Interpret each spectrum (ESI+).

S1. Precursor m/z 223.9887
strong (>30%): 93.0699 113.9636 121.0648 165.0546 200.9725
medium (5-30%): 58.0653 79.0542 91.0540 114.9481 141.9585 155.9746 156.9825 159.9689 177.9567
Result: Reads as inorganic or metal-containing ion. A better scan would help confirm this. RT 8.5 min.

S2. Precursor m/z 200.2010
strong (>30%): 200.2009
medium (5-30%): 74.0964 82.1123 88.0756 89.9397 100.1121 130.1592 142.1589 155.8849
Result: C12H26NO+; most likely C12H25NO as [M+H]+. No structure assigned. RT 8.6 min.
Chance of each structure for C12H25NO [M+H]+: N-octan-2-ylbutanamide, CCCCCCC(C)NC(=O)CCC 14%; Dodecanamide, CCCCCCCCCCCC(N)=O 5%; other 81%
Annotated peaks: 74.0964 C4H12N+; 88.0756 C4H10NO+; 100.1121 C6H14N+; 130.1592 C8H20N+ (loss of C4H6O); 142.1589 C9H20N+ (loss of C3H6O); 200.2009 precursor

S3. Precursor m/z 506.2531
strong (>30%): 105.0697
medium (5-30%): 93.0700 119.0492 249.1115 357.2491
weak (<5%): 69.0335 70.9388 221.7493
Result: Fragments with one fitting formula: 105.0697 C8H9+, 93.0700 C7H9+. No confident formula. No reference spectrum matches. RT 8.1 min.

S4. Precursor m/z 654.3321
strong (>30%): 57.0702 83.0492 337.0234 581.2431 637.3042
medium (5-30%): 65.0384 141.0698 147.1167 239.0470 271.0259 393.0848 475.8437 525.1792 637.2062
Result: Ion formula probably C33H54NO8P2+. RT 8.5 min.
Chance of each structure for C33H50O8P2 [M+NH4]+: CC(C)(C)c1ccc(OP2(=O)OCC3(CO2)COP(=O)(Oc2ccc(C(C)(C)C)cc2C(C)(C)C)OC3)c(C(C)(C)C)c1 51%; other 49%
Annotated peaks: 57.0702 C4H9+; 65.0384 C5H5+; 83.0492 C5H7O+; 141.0698 C11H9+; 147.1167 C11H15+; 239.0470 C11H12O4P+; 337.0234 C11H15O8P2+; 525.1792 C25H35O8P2+; 581.2431 C29H43O8P2+ (loss of C4H11N); 637.3042 C33H51O8P2+ (loss of NH3)

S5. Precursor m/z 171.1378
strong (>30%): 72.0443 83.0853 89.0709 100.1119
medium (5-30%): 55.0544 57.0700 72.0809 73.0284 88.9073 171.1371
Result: C10H19O2+; most likely C10H18O2 as [M+H]+. No structure assigned. Much of the strong signal is not assigned to this ion. RT 8.1 min.

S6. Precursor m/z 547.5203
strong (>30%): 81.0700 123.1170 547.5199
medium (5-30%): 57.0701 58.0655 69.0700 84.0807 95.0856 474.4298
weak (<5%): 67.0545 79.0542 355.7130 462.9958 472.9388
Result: C35H67N2O2+; most likely C35H66N2O2 as [M+H]+. No structure assigned. RT 8.3 min.
Chance of each structure for C35H66N2O2 [M+H]+: CCCCCCCCCCCCCCCCCCCCCCC1CC(=O)N(C2CC(C)(C)NC(C)(C)C2)C1=O (in silico) 15%; CCCCCCCCCCCCCCCCC(C)C(C)CC1C(=O)N(C2CC(C)(C)NC(C)(C)C2)C(=O)C1C 5%; CCCCCCCCCCCCCCCCCCC(C)CC1C(=O)N(C2CC(C)(C)NC(C)(C)C2)C(=O)C1C 4%; other 76%
Annotated peaks: 57.0701 C4H9+; 58.0655 C3H8N+; 67.0545 C5H7+; 69.0700 C5H9+; 79.0542 C6H7+; 81.0700 C6H9+; 84.0807 C5H10N+; 95.0856 C7H11+; 123.1170 C9H15+; 474.4298 C31H56NO2+ (loss of C4H11N); 547.5199 precursor

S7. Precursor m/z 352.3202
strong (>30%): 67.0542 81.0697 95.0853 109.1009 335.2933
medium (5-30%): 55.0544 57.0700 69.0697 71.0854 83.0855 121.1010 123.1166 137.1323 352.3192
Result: Tentatively the lipid FA 22:3 (C22H38O2, [M+NH4]+). RT 8.3 min.
Annotated peaks: 55.0544 C4H7+; 57.0700 C4H9+; 67.0542 C5H7+; 69.0697 C5H9+; 71.0854 C5H11+; 81.0697 C6H9+; 83.0855 C6H11+; 95.0853 C7H11+; 109.1009 C8H13+; 121.1010 C9H13+; 123.1166 C9H15+; 137.1323 C10H17+; 352.3192 precursor

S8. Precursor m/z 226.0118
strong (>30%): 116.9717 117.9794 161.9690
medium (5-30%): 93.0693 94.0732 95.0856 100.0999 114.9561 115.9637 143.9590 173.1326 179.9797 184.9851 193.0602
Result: Reads as inorganic or metal-containing ion. RT 8.1 min.

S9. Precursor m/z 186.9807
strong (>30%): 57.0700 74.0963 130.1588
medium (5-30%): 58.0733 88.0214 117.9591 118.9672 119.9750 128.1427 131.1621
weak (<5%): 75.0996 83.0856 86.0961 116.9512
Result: No confident formula. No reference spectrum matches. RT 8.1 min.

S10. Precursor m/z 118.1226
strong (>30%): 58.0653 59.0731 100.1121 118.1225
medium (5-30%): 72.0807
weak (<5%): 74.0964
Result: Likely N,N-Diethylethanolamine, CCN(CC)CCO (C6H15NO, [M+H]+). Likely class: Organonitrogen compounds. RT 9.2 min.
Chance of each structure for C6H15NO [M+H]+: N,N-Diethylethanolamine, CCN(CC)CCO 85%; other 15%
Annotated peaks: 58.0653 C3H8N+ (loss of C3H8O); 72.0807 C4H10N+ (loss of C2H6O); 74.0964 C4H12N+ (loss of C2H4O); 100.1121 C6H14N+ (loss of H2O); 118.1225 precursor

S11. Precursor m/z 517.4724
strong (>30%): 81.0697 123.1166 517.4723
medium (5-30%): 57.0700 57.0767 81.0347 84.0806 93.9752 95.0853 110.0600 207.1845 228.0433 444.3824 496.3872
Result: Ranked ion formulas (unconfirmed): C33H61N2O2+ 0.66. Top candidate: [M+H]+ of C33H60N2O2. Under C33H61N2O2+: peaks explained: 444.3824 C29H50NO2+, 123.1166 C9H15+, 110.0600 C6H8NO+, 95.0853 C7H11+, 84.0806 C5H10N+, 81.0697 C6H9+, 57.0700 C4H9+. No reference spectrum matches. RT 8.0 min.

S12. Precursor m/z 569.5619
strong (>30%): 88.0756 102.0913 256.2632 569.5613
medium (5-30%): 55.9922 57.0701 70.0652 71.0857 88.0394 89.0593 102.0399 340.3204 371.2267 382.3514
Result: Ranked ion formulas (unconfirmed): C35H73N2O3+ 0.82. Top candidate: [M+H]+ of C35H72N2O3. Under C35H73N2O3+: assigned ions: 340.3204 C21H42NO2+, 256.2632 C16H34NO+, 102.0913 C5H12NO+, 88.0756 C4H10NO+, 88.0394 C3H6NO2+, 71.0857 C5H11+, 70.0652 C4H8N+, 57.0701 C4H9+. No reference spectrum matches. RT 8.4 min.

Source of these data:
Instrument: Q Exactive
This injection: run type: blank
Data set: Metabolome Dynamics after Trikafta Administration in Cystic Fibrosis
